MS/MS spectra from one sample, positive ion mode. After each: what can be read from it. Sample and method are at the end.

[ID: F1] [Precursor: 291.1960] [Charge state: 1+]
203.1058: 4.2 = C13H15O2+
233.1531: 33.6 = C15H21O2+
234.1561: 8.2
249.1846: 100.0 = C16H25O2+
250.1886: 21.1
-> Likely formula C18H26O3 ([M+H]+, ion C18H27O3+). This scan alone may not settle the call. RT 414 s.
Candidates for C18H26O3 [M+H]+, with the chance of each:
  25% Octinoxate, CCCCC(CC)COC(=O)C=Cc1ccc(OC)cc1
  6% COc1cc(C)c(OC(C)=O)c2c1C(C)CCC2C(C)C
  69% not listed

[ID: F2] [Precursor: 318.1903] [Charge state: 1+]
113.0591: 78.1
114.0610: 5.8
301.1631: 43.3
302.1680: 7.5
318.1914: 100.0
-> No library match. Formula candidates: C15H28NO6+ (50% of fragment height). Assuming C15H28NO6+: fragments: 301.1631 C15H25O6+, 113.0591 C6H9O2+. Precursor loses NH3 to 301.1631. RT 156 s.

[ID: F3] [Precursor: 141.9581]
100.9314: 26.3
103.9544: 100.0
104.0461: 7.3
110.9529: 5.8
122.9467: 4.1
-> Reads as inorganic or metal-containing ion. RT 349 s.

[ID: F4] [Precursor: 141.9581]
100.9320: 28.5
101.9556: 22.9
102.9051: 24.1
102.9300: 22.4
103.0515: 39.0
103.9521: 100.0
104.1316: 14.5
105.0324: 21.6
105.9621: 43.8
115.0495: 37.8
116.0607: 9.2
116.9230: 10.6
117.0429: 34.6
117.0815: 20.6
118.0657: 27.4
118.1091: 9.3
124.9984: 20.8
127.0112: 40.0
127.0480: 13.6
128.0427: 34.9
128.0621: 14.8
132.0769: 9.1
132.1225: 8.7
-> Reads as inorganic or metal-containing ion. This scan alone may not settle the call. RT 410 s.

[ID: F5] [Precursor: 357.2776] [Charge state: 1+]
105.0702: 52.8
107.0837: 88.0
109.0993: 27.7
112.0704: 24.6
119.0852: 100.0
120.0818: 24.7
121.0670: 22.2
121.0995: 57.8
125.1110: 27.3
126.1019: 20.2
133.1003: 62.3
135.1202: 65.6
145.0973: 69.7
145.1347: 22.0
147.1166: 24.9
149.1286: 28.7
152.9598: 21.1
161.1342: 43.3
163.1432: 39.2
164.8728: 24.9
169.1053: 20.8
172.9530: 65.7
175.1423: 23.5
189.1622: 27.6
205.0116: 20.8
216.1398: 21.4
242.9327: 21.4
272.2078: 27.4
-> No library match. No formula scored well. Small ions: 147.1166 C11H15+, 133.1003 C10H13+, 126.1019 C6H12N3+, 119.0852 C9H11+, 105.0702 C8H9+. RT 134 s.

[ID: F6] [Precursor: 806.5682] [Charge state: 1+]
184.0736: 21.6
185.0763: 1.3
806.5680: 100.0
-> Ion formula C46H81NO8P+; adduct and structure open. Class: Glycerophospholipids. RT 391 s.

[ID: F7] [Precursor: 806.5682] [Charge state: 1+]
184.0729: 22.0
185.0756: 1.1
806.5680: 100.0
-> Probably PC 38:6, C46H80NO8P, as [M+H]+. This scan alone may not settle the call. RT 302 s.

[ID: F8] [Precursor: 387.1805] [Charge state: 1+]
105.0697: 27.4 = C8H9+
106.0752: 1.3
121.0604: 2.4
267.1172: 1.6 = C21H15+
268.1224: 1.4
281.1008: 2.9 = C14H17O6+
369.1698: 1.5 = C22H25O5+
371.1498: 1.3 = C21H23O6+
371.2117: 1.2
387.1798: 100.0 = C22H27O6+ (precursor)
-> Tentatively Cc1ccc(C2OC3COC(c4ccc(C)cc4)OC3C(C(O)CO)O2)cc1 (C22H26O6, [M+H]+). RT 123 s.
Candidates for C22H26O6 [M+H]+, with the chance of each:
  62% Cc1ccc(C2OC3COC(c4ccc(C)cc4)OC3C(C(O)CO)O2)cc1
  3% Cc1ccccc1C1OC2COC(c3ccccc3C)OC2C(C(O)CO)O1
  35% not listed

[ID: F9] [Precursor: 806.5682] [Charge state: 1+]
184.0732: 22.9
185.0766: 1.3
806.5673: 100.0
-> Ion formula C46H81NO8P+; adduct and structure open. Class: Glycerophospholipids. RT 161 s.

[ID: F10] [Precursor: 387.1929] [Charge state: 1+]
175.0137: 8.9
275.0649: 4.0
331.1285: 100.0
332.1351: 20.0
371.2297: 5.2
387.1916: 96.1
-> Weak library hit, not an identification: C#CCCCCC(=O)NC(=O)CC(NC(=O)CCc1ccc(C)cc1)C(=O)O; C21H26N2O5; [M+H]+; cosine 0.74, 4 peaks. Formula candidates: C21H27N2O5+ (55% of fragment height). Precursor loses C4H8 to 331.1285. RT 212 s.

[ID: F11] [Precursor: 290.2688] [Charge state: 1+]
118.0850: 10.8 = C5H12NO2+
122.0803: 18.3 = C4H12NO3+
242.2465: 96.2 = C15H32NO+
243.2523: 21.2
272.2574: 6.5 = C16H34NO2+
290.2674: 100.0 = C16H36NO3+ (precursor)
-> Likely formula C16H35NO3 ([M+H]+, ion C16H36NO3+). RT 112 s.
Candidates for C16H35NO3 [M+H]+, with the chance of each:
  46% N,N-bis(2-hydroxyethyl)dodecan-1-amine oxide, CCCCCCCCCCCC[N+]([O-])(CCO)CCO
  54% not listed

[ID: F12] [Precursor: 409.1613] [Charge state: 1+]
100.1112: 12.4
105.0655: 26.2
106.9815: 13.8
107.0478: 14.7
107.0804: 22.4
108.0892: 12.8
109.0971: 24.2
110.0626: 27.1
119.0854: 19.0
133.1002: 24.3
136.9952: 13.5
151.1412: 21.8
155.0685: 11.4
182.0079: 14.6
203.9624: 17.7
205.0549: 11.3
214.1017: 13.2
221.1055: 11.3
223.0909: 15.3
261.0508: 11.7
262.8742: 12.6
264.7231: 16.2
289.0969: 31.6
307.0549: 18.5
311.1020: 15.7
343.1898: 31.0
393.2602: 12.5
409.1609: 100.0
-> Best ion formula, uncertain: C22H26NaO6+. Another ion of the same compound would help confirm this. Much of the strong signal is not assigned to this ion. RT 129 s.

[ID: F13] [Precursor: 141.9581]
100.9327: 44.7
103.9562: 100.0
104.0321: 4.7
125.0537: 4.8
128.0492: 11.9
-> Reads as inorganic or metal-containing ion. RT 502 s.

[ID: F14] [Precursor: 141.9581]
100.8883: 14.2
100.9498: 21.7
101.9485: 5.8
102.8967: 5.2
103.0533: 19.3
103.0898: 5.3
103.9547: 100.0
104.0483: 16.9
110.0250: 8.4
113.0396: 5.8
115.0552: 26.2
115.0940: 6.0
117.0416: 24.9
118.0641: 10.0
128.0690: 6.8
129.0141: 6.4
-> Reads as inorganic or metal-containing ion. This scan alone may not settle the call. RT 299 s.

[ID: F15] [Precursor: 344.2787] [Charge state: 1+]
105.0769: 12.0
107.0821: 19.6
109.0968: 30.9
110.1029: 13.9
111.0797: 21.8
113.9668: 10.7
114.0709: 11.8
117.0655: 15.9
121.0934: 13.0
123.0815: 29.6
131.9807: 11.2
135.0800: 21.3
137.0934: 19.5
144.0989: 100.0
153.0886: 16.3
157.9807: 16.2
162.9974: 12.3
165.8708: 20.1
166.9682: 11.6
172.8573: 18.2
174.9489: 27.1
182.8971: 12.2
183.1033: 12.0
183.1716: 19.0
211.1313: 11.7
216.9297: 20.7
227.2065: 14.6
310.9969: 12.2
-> Best ion formula, uncertain: C19H38NO4+. Much of the strong signal is not assigned to this ion. RT 168 s.

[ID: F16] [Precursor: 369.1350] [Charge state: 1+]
145.0261: 5.0
151.0365: 5.6
151.0703: 10.0
161.0604: 11.3
175.0752: 23.1 = C11H11O2+
175.1474: 3.2
176.0796: 4.1
177.0536: 57.0 = C10H9O3+ feruloyl acylium
177.1400: 4.0
178.0558: 5.6
203.0688: 4.9 = C12H11O3+
219.0607: 10.2
245.0816: 33.6 = C14H13O4+ from *C=CC(=O)CC(=O)C=Cc1ccc(O)c(OC)c1
246.0818: 7.1
253.0817: 2.9
259.0899: 3.7
285.1114: 70.9 = C17H17O4+
286.1164: 16.6
299.1242: 6.3
369.1330: 100.0 = C21H21O6+ (precursor)
-> Likely curcumin, COc1cc(C=CC(=O)CC(=O)C=Cc2ccc(O)c(OC)c2)ccc1O (C21H20O6, [M+H]+). This scan alone may not settle the call. RT 195 s.
Candidates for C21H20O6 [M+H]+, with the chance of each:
  81% curcumin, COc1cc(C=CC(=O)CC(=O)C=Cc2ccc(O)c(OC)c2)ccc1O
  19% not listed

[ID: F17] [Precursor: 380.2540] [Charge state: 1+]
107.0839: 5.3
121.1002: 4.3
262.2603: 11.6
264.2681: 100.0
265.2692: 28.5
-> Best ion formula, uncertain: C18H39NO5P+. RT 376 s.

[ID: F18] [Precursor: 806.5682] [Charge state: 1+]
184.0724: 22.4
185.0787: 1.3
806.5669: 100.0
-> Probably PC 38:6, C46H80NO8P, as [M+H]+. This scan alone may not settle the call. RT 217 s.

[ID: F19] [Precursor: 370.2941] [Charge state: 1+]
107.0860: 14.4 = C8H11+
109.1033: 12.3
111.0457: 4.6
111.0876: 7.7
111.1153: 4.9
115.0708: 6.6
121.1036: 27.4
123.0962: 4.7
127.0409: 4.4
133.0993: 5.7
133.9626: 5.3
137.1264: 6.4
144.1024: 21.9 = C7H14NO2+
145.1067: 5.3
148.1168: 6.4
149.1272: 9.0
159.1105: 7.6
185.9335: 5.3
191.1801: 15.6 = C14H23+
213.0768: 4.4
251.8635: 5.4
268.2623: 100.0 = C17H34NO+
269.2638: 16.8
269.3027: 6.9
270.2641: 5.5
283.2579: 7.5
319.8373: 8.9
326.2566: 4.7
-> Best ion formula, uncertain: C21H40NO4+. RT 287 s.

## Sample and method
Organism or sample type: Homo sapiens
Instrument: 6520 Quadrupole Time-of-Flight LC/MS
Preparation in this study: Curcumin incubated with human liver microsomes in vitro; analysed by LC-QTOF MS on an Agilent 6520.
Study design: In vitro metabolism of curcumin by human liver microsomes, analysed by LC-MS to detect curcumin metabolites.
This injection: material: human liver microsomes; treatment: curcumin; setting: in vitro incubation
Project: curcumin metabolite by human liver microsomes in vitro
